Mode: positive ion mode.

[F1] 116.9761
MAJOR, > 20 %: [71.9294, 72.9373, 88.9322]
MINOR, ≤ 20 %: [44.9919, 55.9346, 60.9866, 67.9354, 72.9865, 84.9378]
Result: Reads as inorganic or metal-containing ion. Confidence 0.80.

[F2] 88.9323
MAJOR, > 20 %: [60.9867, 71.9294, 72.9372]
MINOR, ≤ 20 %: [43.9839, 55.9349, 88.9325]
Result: Reads as inorganic or metal-containing ion. Confidence 0.80.

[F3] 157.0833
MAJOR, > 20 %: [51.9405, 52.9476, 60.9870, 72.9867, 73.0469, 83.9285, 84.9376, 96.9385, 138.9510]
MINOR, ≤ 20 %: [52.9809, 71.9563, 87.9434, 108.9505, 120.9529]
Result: Reads as inorganic or metal-containing ion. Confidence 0.80.

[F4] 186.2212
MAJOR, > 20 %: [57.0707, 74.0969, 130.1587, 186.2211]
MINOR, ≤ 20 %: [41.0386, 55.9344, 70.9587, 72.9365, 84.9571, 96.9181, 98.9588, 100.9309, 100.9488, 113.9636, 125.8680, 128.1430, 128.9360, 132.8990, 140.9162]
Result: Best ion formula, uncertain: C12H28N+. This spectrum alone may not be enough to confirm it. Confidence 0.68.

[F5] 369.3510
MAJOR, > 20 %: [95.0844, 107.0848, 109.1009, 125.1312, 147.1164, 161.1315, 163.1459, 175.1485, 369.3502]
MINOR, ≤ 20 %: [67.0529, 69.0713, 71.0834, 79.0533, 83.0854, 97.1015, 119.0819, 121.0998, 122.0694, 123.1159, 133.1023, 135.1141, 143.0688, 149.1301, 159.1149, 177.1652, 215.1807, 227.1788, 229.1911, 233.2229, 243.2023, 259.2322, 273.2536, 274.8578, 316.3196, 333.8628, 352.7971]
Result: The ion is C27H45+.

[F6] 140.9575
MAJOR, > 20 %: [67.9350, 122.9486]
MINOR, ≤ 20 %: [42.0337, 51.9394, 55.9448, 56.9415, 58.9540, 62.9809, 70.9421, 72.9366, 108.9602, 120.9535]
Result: Reads as inorganic or metal-containing ion. Confidence 0.80.

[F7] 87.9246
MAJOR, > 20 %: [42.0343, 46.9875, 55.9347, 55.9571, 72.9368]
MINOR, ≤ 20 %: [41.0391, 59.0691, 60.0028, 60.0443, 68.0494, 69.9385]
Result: Reads as inorganic or metal-containing ion. Confidence 0.80.

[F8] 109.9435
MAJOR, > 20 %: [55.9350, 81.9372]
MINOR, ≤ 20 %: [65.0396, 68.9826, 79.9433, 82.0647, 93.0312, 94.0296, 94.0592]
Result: Reads as inorganic or metal-containing ion. Confidence 0.80.

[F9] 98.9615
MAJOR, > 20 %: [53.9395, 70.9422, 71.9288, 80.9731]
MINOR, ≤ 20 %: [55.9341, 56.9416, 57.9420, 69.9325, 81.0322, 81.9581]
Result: Reads as inorganic or metal-containing ion. Confidence 0.80.

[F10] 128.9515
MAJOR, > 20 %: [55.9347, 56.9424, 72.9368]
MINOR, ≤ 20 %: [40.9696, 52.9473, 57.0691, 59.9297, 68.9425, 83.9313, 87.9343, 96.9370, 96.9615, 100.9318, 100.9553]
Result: Reads as inorganic or metal-containing ion. Confidence 0.80.

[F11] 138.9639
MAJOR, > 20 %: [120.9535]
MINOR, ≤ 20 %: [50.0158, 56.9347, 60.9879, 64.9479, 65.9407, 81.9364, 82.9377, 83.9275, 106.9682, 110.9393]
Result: Reads as inorganic or metal-containing ion. Confidence 0.80.

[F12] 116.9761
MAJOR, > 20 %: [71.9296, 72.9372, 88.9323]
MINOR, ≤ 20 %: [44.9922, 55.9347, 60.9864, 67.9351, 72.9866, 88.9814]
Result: Reads as inorganic or metal-containing ion. Confidence 0.80.

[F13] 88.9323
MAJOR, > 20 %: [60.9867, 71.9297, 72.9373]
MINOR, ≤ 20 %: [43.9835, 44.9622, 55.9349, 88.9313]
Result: Reads as inorganic or metal-containing ion. Confidence 0.80.

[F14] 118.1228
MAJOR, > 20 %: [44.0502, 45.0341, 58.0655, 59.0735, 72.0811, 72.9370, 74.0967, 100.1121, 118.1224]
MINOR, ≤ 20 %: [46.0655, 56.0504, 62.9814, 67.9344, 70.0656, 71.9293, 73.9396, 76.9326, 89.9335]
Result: Likely N,N-Diethylethanolamine, CCN(CC)CCO (C6H15NO, [M+H]+). Class: Organonitrogen compounds. Confidence 0.79.
Structure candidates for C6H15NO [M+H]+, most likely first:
N,N-Diethylethanolamine, CCN(CC)CCO (0.79)
none of these (0.21)

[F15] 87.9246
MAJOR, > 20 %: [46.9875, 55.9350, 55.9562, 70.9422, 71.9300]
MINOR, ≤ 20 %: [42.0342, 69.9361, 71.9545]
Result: Reads as inorganic or metal-containing ion. Confidence 0.80.

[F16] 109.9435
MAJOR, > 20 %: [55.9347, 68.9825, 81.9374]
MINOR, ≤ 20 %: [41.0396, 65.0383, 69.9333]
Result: Reads as inorganic or metal-containing ion. Confidence 0.80.

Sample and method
Sample origin: Homo sapiens
Mass spectrometer: 6545 Q-TOF LC/MS
Study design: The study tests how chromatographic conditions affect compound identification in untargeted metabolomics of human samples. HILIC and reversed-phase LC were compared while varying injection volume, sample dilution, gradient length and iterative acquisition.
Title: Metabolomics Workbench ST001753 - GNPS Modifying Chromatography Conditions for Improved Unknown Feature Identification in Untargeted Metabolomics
Keywords: GNPS
